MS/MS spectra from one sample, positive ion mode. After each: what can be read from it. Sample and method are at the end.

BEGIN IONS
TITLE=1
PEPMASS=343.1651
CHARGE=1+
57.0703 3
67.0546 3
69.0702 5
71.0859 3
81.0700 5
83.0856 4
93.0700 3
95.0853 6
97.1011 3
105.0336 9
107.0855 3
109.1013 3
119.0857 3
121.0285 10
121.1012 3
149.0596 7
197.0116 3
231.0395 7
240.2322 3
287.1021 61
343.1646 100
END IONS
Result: Ion formula probably C19H23N2O4+. The call may need more than this one scan. tR 5.0 min.
Peaks:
57.0703 C4H9+
67.0546 C5H7+
69.0702 C5H9+
71.0859 C5H11+
81.0700 C6H9+
83.0856 C6H11+
93.0700 C7H9+
95.0853 C7H11+
97.1011 C7H13+
105.0336 C7H5O+
107.0855 C8H11+
109.1013 C8H13+
119.0857 C9H11+
121.0285 C7H5O2+
121.1012 C9H13+
149.0596 C9H9O2+
231.0395 C11H7N2O4+
287.1021 C15H15N2O4+
343.1646 precursor

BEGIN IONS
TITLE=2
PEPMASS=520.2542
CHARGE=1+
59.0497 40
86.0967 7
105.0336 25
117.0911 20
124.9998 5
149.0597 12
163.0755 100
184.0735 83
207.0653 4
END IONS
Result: Ranked ion formulas (unconfirmed): C27H38NO9+ (score 0.87, explains 94%). Assuming C27H38NO9+: main product ions: 207.0653 C11H11O4+, 163.0755 C10H11O2+, 149.0597 C9H9O2+, 117.0911 C6H13O2+, 105.0336 C7H5O+, 59.0497 C3H7O+. tR 5.0 min.

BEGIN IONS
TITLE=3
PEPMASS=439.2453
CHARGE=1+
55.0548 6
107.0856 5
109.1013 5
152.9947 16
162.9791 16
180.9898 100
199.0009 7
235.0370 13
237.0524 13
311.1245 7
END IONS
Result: C20H40O8P+; most likely C20H39O8P as [M+H]+. No structure assigned. tR 5.1 min.
Peaks:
55.0548 C4H7+
107.0856 C8H11+
109.1013 C8H13+
152.9947 C3H6O5P+
162.9791 C4H4O5P+
180.9898 C4H6O6P+
199.0009 C4H8O7P+
235.0370 C8H12O6P+
237.0524 C8H14O6P+
311.1245 C12H24O7P+
Structure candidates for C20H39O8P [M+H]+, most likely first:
CCCCOC(=O)C(CC(=O)OCCCCO)P(=O)(OCCCC)OCCCC (in silico), p=12%
CCCCOC(=O)C(CC(=O)OCC(O)CC)P(=O)(OCCCC)OCCCC (in silico), p=3%
other, p=85%

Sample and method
Sample origin: Homo sapiens
MS platform: Q Exactive
Treatment: bacteriophage therapy with antibiotics
Time: day 5
Extract: methanol-water (4:1)
Method: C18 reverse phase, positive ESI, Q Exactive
Material: saliva swab
Clinical group: Staphylococcus aureus device infection
Data set: Bacteriophage
Keywords: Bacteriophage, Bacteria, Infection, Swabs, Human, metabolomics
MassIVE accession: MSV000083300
